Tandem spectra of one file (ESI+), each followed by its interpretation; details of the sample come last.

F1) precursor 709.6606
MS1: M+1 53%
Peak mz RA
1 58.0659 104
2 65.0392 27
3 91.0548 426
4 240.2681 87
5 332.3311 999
By mass alone: 91.0548 C7H7+, 58.0659 C3H8N+. Observed at 158 s.

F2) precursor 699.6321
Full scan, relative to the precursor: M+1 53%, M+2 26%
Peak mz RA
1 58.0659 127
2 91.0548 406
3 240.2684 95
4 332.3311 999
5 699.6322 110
By mass alone: 91.0548 C7H7+, 58.0659 C3H8N+. Observed at 158 s.

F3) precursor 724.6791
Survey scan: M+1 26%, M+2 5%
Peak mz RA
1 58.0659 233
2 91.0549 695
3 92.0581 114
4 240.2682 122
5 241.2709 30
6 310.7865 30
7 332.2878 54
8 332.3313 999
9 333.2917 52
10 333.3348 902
By mass alone: 91.0549 C7H7+, 58.0659 C3H8N+. Observed at 158 s.

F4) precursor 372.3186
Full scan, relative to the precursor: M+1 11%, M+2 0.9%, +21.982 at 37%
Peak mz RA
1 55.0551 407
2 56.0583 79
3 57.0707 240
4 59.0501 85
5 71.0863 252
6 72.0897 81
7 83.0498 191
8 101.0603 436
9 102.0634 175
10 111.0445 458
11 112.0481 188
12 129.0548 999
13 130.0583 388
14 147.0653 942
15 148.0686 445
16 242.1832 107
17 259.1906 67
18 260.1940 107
[M+H]+ of C22H42O4, probably Di(2-ethylhexyl) adipate, CCCCC(CC)COC(=O)CCCCC(=O)OCC(CC)CCCC. Class: Fatty Acyls. What was isolated is the M+1 isotope of that ion. Estimated probability 0.83. Observed at 325 s.

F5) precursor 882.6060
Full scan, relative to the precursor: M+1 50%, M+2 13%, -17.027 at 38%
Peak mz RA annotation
1 67.0551 51 C5H7+
2 81.0707 102 C6H9+
3 605.5513 999 C39H73O4+
4 802.3062 65
Ion C45H89NO13P+, likely [M+NH4]+ of C45H85O13P; structure open. Estimated probability 0.81. Observed at 805 s.

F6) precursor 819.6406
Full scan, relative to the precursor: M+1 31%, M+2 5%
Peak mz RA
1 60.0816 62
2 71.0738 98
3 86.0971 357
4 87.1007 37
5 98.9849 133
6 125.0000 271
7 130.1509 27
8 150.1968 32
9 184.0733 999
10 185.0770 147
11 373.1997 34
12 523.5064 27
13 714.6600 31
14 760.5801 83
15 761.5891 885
By mass alone: 86.0971 C5H12N+, 60.0816 C3H10N+. Observed at 834 s.

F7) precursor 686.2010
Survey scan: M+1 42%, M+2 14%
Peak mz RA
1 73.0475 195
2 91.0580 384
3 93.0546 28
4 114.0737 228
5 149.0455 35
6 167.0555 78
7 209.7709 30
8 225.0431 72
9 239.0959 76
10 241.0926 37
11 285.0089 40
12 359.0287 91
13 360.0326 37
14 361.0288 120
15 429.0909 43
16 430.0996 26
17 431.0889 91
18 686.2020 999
By mass alone: 149.0455 C5H9O5+, 93.0546 C3H9O3+. Observed at 873 s.

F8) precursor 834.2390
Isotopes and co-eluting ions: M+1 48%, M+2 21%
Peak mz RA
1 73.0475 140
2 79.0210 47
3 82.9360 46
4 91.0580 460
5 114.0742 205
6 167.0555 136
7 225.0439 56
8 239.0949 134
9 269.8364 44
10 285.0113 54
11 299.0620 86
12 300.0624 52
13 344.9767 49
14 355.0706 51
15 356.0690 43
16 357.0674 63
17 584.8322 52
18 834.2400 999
Reads as siloxane background ion. Estimated probability 0.95. Observed at 946 s.

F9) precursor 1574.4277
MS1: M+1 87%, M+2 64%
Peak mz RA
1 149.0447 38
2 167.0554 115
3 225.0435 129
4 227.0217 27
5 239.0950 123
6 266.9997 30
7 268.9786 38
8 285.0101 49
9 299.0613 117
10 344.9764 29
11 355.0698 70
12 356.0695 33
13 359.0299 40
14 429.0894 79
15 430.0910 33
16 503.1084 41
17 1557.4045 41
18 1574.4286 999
Reads as siloxane background ion. Estimated probability 0.95. Observed at 1081 s.

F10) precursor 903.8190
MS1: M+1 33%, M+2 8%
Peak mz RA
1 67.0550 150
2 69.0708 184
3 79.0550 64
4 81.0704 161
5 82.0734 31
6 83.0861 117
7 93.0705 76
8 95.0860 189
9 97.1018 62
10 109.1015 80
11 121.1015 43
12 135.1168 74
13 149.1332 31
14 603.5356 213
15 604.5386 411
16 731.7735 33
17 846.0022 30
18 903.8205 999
The ion is C57H108NO6+. What was isolated is the M+1 isotope of that ion. Estimated probability 0.94. Observed at 1103 s.

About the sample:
Source: Mus musculus
MS platform: Thermo Q Exactive HF hybrid Orbitrap
Study design: Murine pancreatic cancer cells were treated with the glutamine antagonist DON or vehicle and analysed by lipidomics. The study asks how broad glutamine antagonism changes membrane lipid levels in PDAC cells.
Sample metadata: material: Cultured cells; treatment: DON (6-diazo-5-oxo-L-norleucine); chromatography: HILIC; WatersTM CSH-C18 (2.1 x100 mm, 1.7 μm)
Project: Targeting Pancreatic Cancer Metabolic Dependencies through Glutamine Antagonism (Lipidomics mus musculus)
